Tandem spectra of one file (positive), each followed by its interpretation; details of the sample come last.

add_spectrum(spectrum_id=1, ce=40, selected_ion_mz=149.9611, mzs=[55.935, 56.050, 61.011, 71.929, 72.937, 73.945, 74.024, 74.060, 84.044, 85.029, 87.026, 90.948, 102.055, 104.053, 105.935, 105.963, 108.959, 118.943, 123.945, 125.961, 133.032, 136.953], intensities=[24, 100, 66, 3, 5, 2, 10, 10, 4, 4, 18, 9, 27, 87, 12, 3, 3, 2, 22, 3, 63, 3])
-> Reads as inorganic or metal-containing ion. A better scan would help confirm this. The spectrum may be mixed. RT 67 s.

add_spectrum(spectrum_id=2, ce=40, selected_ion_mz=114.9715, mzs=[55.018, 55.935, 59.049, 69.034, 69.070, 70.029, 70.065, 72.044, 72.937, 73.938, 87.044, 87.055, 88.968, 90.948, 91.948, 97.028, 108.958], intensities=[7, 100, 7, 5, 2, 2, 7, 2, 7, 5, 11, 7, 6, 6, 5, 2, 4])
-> Reads as inorganic or metal-containing ion. The spectrum may be mixed. RT 67 s.

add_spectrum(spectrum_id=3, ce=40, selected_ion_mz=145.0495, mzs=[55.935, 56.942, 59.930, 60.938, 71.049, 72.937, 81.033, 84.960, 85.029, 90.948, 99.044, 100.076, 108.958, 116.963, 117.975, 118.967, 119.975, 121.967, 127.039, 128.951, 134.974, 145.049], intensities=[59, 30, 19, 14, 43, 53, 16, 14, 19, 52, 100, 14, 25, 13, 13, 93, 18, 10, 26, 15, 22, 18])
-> Ion formula C6H9O4+; adduct and structure open. A better scan would help confirm this. Some main peaks are unassigned, so the spectrum may be mixed. RT 67 s.

add_spectrum(spectrum_id=4, ce=40, selected_ion_mz=133.0318, charge_state="1+", mzs=[55.935, 57.034, 58.995, 59.967, 61.011, 65.891, 74.024, 74.990, 75.026, 77.006, 84.940, 85.011, 85.028, 87.026, 88.039, 90.055, 91.058, 97.008, 105.001, 105.070, 133.032], intensities=[7, 5, 12, 4, 70, 3, 11, 3, 4, 3, 2, 9, 11, 100, 9, 25, 37, 9, 5, 5, 27], ann=["", "C3H5O+ (C2H4OS lost)", "C2H3S+ (C3H6O2 lost)", "", "C2H5S+ (C3H4O2 lost)", "", "", "", "", "", "", "C4H5S+ (CH4O2 lost)", "C4H5O2+ (CH4S lost)", "C4H7S+ (CH2O2 lost)", "", "", "", "", "C3H5O2S+ (C2H4 lost)", "", "precursor"])
-> C5H9O2S+; most likely C5H8O2S as [M+H]+. No structure assigned. The spectrum may be mixed. RT 68 s.
Structure candidates for C5H8O2S [M+H]+, most likely first: 0.42 3-methylsulfanyloxolan-2-one, CSC1CCOC1=O | 0.58 other

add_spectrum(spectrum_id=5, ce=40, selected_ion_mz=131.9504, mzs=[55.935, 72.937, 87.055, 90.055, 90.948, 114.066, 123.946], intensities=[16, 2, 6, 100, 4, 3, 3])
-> Reads as inorganic or metal-containing ion. A better scan would help confirm this. The spectrum may be mixed. RT 68 s.

add_spectrum(spectrum_id=6, ce=40, selected_ion_mz=123.0552, charge_state="1+", mzs=[78.034, 80.050, 95.049, 96.044, 106.029, 123.055], intensities=[1, 33, 2, 11, 2, 100], ann=["", "C5H6N+ (HNCO lost)", "", "C5H6NO+ (HCN lost)", "C6H4NO+ (NH3 lost)", "precursor"])
-> Likely Nicotinamide, NC(=O)c1cccnc1 (C6H6N2O, [M+H]+). Class: Pyridines and derivatives. RT 68 s.
Structure candidates for C6H6N2O [M+H]+, most likely first: 0.89 Nicotinamide, NC(=O)c1cccnc1 | 0.11 other

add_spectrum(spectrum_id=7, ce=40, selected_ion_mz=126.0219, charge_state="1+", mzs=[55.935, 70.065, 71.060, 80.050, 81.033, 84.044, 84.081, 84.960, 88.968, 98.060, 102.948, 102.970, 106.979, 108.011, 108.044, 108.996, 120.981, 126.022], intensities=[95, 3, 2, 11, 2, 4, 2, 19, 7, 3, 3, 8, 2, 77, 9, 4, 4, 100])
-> Ion formula C2H8NO3S+; adduct and structure open. RT 69 s.

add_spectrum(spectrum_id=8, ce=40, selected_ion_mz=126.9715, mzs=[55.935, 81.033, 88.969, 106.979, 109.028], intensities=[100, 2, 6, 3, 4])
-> Reads as inorganic or metal-containing ion. RT 69 s.

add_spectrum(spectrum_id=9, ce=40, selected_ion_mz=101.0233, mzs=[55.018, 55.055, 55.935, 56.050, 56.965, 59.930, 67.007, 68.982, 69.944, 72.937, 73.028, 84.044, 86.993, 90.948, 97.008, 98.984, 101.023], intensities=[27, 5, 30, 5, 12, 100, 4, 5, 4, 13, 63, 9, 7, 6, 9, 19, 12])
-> Best ion formula, uncertain: C4H5O3+. The call may need more than this one scan. RT 69 s.

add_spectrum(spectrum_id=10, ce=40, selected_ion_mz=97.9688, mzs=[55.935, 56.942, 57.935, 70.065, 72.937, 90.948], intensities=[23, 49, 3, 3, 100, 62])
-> Reads as inorganic or metal-containing ion. RT 69 s.

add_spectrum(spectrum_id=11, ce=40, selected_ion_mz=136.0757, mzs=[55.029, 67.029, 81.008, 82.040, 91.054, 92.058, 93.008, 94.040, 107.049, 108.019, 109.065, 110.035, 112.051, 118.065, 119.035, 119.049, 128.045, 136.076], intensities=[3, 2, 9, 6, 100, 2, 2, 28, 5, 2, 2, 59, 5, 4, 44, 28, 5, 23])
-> Ion formula C8H10NO+; adduct and structure open. RT 70 s.

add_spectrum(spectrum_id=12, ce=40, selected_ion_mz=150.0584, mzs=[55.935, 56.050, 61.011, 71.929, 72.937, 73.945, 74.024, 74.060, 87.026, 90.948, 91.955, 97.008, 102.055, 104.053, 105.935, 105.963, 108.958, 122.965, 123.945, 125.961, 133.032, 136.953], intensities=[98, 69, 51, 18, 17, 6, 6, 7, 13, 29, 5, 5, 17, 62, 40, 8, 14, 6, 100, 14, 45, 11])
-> Ion formula C5H12NO2S+; adduct and structure open. Some main peaks are unassigned, so the spectrum may be mixed. The spectrum may be mixed. RT 71 s.

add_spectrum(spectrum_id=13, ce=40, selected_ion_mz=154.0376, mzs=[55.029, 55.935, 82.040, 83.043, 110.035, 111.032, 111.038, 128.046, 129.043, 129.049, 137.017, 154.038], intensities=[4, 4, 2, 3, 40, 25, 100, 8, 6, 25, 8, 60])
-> No confident match or formula. The spectrum may be mixed. RT 71 s.

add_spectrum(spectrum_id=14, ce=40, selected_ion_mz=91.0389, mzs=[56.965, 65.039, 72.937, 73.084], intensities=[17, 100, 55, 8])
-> Best ion formula, uncertain: C3H7O3+. RT 71 s.

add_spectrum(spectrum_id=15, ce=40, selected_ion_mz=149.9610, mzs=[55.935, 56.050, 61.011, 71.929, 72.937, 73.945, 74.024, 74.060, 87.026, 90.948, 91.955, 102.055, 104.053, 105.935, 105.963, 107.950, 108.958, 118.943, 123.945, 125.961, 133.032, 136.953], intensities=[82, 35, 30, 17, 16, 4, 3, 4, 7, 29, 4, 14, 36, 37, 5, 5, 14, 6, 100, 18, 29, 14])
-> Reads as inorganic or metal-containing ion. A better scan would help confirm this. RT 72 s.

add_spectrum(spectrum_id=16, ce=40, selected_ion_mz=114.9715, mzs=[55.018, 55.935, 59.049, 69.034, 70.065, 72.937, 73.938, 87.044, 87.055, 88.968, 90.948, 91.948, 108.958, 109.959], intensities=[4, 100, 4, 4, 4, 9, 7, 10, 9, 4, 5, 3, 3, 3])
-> Reads as inorganic or metal-containing ion. The spectrum may be mixed. RT 72 s.

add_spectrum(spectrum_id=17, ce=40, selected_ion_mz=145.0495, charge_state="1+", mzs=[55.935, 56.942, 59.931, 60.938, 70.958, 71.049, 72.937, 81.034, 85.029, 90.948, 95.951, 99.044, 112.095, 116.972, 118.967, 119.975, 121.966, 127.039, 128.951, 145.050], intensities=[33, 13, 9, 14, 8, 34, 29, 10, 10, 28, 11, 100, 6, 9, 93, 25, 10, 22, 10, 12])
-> Ion formula C6H9O4+; adduct and structure open. Some main peaks are unassigned, so the spectrum may be mixed. RT 72 s.

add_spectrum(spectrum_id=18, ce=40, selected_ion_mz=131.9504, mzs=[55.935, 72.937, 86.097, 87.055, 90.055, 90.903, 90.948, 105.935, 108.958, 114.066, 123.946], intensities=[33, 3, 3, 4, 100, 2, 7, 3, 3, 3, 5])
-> Reads as inorganic or metal-containing ion. A better scan would help confirm this. The spectrum may be mixed. RT 72 s.

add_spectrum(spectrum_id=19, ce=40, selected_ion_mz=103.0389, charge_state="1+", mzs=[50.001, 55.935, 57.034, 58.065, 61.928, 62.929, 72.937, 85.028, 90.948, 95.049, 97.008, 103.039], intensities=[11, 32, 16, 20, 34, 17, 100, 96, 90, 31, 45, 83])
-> C4H7O3+; most likely C4H6O3 as [M+H]+. No structure assigned. Some main peaks are unassigned, so the spectrum may be mixed. RT 73 s.

add_spectrum(spectrum_id=20, ce=40, selected_ion_mz=132.0767, charge_state="1+", mzs=[55.935, 71.929, 72.937, 86.096, 87.055, 90.055, 90.903, 90.948, 105.935, 108.958, 114.066, 123.945, 132.077], intensities=[35, 2, 4, 3, 6, 100, 3, 8, 5, 4, 2, 8, 43], ann=["", "", "", "", "C3H7N2O+ (CH3NO lost)", "C3H8NO2+ (CH2N2 lost)", "", "", "", "", "", "", "precursor"])
-> [M+H]+ of C4H9N3O2; best candidate, uncertain: Creatine, CN(CC(=O)O)C(=N)N. A better scan would help confirm this. RT 73 s.
Structure candidates for C4H9N3O2 [M+H]+, most likely first: 0.69 Creatine, CN(CC(=O)O)C(=N)N | 0.05 2-carbamimidamidopropanoic acid, CC(NC(=N)N)C(=O)O | 0.26 other

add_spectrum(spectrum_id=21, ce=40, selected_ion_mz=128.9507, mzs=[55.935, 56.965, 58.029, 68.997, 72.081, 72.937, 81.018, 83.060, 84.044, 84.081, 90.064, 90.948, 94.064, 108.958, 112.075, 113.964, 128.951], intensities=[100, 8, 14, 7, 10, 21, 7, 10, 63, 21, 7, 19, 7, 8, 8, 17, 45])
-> Reads as inorganic or metal-containing ion. RT 74 s.

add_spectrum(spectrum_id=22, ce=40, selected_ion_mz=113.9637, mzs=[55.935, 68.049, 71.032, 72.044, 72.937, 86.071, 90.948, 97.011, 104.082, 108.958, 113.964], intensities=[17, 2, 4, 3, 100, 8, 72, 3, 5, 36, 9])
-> Probably not a sample metabolite as such: iron adduct ion, FeC2H4NO+. The spectrum may be mixed. RT 74 s.

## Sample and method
Organism: Homo sapiens
Instrument: Thermo Q Exactive HF-X Orbitrap
Run details: material: monocytes (cultured cells); treatment: beta-glucan; method: reversed phase C18, positive mode; chromatography: Reversed phase; ACQUITY UPLC BEH C18 (100 x 2.1mm,1.7um); sample source: Cultured cells
Study: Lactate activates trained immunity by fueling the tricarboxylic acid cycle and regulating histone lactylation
